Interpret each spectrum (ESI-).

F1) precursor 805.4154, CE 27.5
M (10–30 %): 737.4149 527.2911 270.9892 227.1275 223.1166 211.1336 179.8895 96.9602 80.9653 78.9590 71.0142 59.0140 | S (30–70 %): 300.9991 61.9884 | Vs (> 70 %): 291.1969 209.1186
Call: Small ions: 71.0142 C3H3O2-, 59.0140 C2H3O2-. Formula: undetermined. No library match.

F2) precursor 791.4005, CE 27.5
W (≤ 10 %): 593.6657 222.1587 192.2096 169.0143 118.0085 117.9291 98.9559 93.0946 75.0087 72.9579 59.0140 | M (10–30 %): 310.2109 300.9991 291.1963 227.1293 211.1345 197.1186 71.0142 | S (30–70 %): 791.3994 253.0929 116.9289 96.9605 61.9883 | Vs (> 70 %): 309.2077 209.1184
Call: Small ions: 75.0087 C2H3O3-, 71.0142 C3H3O2-, 59.0140 C2H3O2-. Formula: undetermined. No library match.

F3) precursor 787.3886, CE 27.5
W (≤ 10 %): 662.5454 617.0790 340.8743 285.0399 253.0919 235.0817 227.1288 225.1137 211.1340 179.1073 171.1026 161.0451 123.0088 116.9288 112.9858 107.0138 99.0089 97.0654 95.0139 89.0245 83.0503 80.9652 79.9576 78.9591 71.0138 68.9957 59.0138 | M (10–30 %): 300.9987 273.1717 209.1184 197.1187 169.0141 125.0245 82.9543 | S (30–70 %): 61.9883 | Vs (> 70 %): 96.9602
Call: Small ions: 171.1026 C9H15O3-, 125.0245 C6H5O3-, 71.0138 C3H3O2-, 59.0138 C2H3O2-. Formula: undetermined. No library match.

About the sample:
Organism listed for the study: Punica granatum
MS platform: Q Exactive
Project: Reference metabolome of Punica granatum, several tissues, redundant spectra removed
